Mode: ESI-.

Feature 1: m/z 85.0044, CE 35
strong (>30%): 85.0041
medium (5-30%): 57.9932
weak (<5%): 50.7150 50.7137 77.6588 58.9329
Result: Ion C2HN2O2-, likely [M-H]- of C2H2N2O2; structure open. A better scan would help confirm this. RT 318 s.
Peak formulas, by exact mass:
  m/z 57.9932 CNO2- (HCN lost)
  m/z 85.0041 precursor

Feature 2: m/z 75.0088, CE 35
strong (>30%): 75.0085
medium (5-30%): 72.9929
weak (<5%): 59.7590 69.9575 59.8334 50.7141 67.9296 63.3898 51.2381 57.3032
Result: Ion C2H3O3-, likely [M-H]- of C2H4O3; structure open. RT 319 s.

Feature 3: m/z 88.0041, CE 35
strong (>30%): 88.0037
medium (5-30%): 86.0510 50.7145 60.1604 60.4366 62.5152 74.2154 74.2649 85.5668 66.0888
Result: Composition C2H2NO3-; not identified further. A better scan would help confirm this. RT 321 s.

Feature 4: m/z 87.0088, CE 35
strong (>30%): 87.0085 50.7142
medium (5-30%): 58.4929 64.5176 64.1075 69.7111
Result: Composition C3H3O3-; not identified further. A better scan would help confirm this. RT 322 s.

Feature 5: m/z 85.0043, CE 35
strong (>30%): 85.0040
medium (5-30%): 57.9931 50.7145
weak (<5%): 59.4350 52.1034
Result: Composition C2HN2O2-; not identified further. A better scan would help confirm this. RT 322 s.

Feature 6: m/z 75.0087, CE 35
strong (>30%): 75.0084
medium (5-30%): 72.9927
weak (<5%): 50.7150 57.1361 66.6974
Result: Composition C2H3O3-; not identified further. A better scan would help confirm this. RT 323 s.

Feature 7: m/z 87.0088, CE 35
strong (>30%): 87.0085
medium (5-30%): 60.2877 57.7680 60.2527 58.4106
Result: Composition C3H3O3-; not identified further. A better scan would help confirm this. RT 327 s.

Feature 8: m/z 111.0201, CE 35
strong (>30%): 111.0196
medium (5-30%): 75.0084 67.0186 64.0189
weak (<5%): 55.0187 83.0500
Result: Best ion formula, uncertain: C4H3N2O2-. RT 327 s.

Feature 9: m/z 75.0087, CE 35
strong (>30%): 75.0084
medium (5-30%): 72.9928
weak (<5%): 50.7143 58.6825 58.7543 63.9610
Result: Composition C2H3O3-; not identified further. A better scan would help confirm this. RT 327 s.

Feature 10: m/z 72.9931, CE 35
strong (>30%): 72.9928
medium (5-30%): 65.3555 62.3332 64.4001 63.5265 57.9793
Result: Composition C2HO3-; not identified further. A better scan would help confirm this. The spectrum may be mixed. RT 328 s.

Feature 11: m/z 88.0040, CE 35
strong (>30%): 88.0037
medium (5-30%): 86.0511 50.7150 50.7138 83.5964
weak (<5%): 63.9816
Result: Composition C2H2NO3-; not identified further. A better scan would help confirm this. RT 331 s.

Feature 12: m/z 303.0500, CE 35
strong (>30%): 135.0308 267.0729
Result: [M+Cl]- of C10H12N4O5, probably Inosine, O=c1nc[nH]c2c1ncn2C1OC(CO)C(O)C1O. RT 331 s.
Peak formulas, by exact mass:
  m/z 135.0308 C5H3N4O- (piece *n1cnc2c(=O)nc[nH]c21)
  m/z 267.0729 C10H11N4O5- (HCl lost)
Possible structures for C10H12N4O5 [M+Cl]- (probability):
  Inosine, O=c1nc[nH]c2c1ncn2C1OC(CO)C(O)C1O: 78%
  none of these: 22%

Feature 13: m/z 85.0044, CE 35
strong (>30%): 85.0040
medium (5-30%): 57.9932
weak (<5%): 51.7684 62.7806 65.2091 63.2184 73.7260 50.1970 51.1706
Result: Composition C2HN2O2-; not identified further. A better scan would help confirm this. RT 331 s.

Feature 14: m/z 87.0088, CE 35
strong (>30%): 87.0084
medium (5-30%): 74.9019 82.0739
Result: Composition C3H3O3-; not identified further. A better scan would help confirm this. RT 331 s.

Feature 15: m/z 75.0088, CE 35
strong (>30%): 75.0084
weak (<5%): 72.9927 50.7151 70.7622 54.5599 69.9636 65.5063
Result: Composition C2H3O3-; not identified further. A better scan would help confirm this. RT 332 s.

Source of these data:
Species: Homo sapiens
Mass spectrometer: Thermo Orbitrap Fusion Lumos Tribrid
Preparation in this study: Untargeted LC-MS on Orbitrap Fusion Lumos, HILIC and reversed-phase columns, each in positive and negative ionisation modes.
Sample: clinical group: leukemia; method: HILIC negative mode; material: pre-infusion CD19 CAR-T cells; outcome: Long term responders; sample source: CAR-T cells
Project: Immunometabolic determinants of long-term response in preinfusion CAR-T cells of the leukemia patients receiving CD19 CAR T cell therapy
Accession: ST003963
